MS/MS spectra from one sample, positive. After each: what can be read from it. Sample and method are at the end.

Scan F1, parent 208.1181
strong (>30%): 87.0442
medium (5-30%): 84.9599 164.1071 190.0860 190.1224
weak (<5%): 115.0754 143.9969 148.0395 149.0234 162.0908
Best ion formula, uncertain: C8H18NO5+. Elutes at 3.9 min.
Peak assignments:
m/z 87.0442 C4H7O2+

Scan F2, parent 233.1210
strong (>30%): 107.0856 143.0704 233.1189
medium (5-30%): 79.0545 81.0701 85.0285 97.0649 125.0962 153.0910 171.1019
Candidate ion formulas, none certain: C11H21O3S+ (score 0.76, explains 92%). Assuming C11H21O3S+: main product ions: 171.1019 C9H15O3+, 153.0910 C9H13O2+, 143.0704 C7H11O3+, 125.0962 C8H13O+, 107.0856 C8H11+, 97.0649 C6H9O+, 85.0285 C4H5O2+, 81.0701 C6H9+, 79.0545 C6H7+. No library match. Elutes at 2.2 min.

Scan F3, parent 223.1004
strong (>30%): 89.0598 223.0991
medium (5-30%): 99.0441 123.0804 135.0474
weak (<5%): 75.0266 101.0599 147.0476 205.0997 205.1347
Candidate ion formulas, none certain: C9H19O4S+ (score 0.59, explains 83%). The first would be C9H18O4S as [M+H]+. Assuming C9H19O4S+: assigned ions: 147.0476 C6H11O2S+, 135.0474 C5H11O2S+, 123.0804 C8H11O+, 101.0599 C5H9O2+, 99.0441 C5H7O2+, 89.0598 C4H9O2+, 75.0266 C3H7S+. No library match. Elutes at 0.7 min.

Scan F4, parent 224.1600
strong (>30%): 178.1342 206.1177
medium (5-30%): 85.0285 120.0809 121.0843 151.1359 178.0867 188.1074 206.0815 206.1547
No formula scored well. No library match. Elutes at 2.5 min.

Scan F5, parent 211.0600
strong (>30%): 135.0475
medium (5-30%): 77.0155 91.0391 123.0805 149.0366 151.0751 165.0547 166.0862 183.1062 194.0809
By mass alone: 123.0805 C8H11O+, 91.0391 C3H7O3+. No formula scored well. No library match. Elutes at 2.2 min.

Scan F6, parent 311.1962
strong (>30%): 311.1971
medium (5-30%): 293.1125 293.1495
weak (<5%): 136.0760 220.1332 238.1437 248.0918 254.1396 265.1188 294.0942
Best ion formula, uncertain: C16H27N2O4+. Another ion of the same compound would help confirm this. Elutes at 2.3 min.

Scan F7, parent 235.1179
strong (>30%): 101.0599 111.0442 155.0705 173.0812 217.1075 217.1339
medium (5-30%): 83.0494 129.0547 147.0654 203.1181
Tentatively 6-[2-(2-hydroxyethoxy)ethoxy]-6-oxohexanoic acid, O=C(O)CCCCC(=O)OCCOCCO (C10H18O6, [M+H]+). Elutes at 3.5 min.
Possible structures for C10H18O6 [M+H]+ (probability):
6-[2-(2-hydroxyethoxy)ethoxy]-6-oxohexanoic acid, O=C(O)CCCCC(=O)OCCOCCO 0.51
bis(2-hydroxyethyl) hexanedioate, O=C(CCCCC(=O)OCCO)OCCO 0.18
other 0.31
Peak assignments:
m/z 83.0494 C5H7O+
m/z 101.0599 C5H9O2+
m/z 111.0442 C6H7O2+
m/z 129.0547 C6H9O3+
m/z 147.0654 C6H11O4+ (C4H8O2 lost)
m/z 155.0705 C8H11O3+ (C2H8O3 lost)
m/z 173.0812 C8H13O4+ (C2H6O2 lost)
m/z 217.1075 C10H17O5+ (H2O lost)

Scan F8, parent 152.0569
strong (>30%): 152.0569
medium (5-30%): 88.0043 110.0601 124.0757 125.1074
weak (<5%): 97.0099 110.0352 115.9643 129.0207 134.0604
Best ion formula, uncertain: C5H6N5O+. Elutes at 0.9 min.

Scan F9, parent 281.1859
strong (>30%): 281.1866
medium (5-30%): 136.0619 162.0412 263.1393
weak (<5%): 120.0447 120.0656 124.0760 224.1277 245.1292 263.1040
Best ion formula, uncertain: C15H25N2O3+. Another ion of the same compound would help confirm this. Elutes at 2.3 min.

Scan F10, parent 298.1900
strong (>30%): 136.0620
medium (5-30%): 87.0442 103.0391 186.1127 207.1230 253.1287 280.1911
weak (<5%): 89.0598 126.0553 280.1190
By mass alone: 87.0442 C4H7O2+. No formula scored well. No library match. Elutes at 2.5 min.

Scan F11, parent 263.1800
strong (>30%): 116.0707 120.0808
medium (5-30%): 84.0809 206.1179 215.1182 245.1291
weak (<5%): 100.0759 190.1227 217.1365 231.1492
By mass alone: 116.0707 C5H10NO2+, 84.0809 C5H10N+. No formula scored well. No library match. Elutes at 3.4 min.

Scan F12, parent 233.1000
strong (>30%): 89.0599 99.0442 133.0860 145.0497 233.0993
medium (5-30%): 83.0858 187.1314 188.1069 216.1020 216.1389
By mass alone: 133.0860 C6H13O3+, 89.0599 C4H9O2+, 83.0858 C6H11+. Commonly read as 133.0860 (polyethylene glycol unit), 89.0599 (polyethylene glycol unit), though other structures fit. No formula scored well. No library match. Elutes at 2.8 min.

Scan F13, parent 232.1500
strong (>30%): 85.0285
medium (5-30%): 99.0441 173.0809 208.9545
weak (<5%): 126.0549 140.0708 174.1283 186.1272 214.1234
No formula scored well. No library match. Elutes at 0.7 min.

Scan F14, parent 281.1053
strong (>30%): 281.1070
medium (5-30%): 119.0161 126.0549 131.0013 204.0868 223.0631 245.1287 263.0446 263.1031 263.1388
Best ion formula, uncertain: C14H18ClN2O2+. Elutes at 0.9 min.

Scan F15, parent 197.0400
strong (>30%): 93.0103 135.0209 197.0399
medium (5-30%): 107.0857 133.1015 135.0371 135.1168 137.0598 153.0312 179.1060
No formula scored well. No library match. Elutes at 1.1 min.

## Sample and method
Source given for the study: environmental samples
Acquired on: Q Exactive
Preparation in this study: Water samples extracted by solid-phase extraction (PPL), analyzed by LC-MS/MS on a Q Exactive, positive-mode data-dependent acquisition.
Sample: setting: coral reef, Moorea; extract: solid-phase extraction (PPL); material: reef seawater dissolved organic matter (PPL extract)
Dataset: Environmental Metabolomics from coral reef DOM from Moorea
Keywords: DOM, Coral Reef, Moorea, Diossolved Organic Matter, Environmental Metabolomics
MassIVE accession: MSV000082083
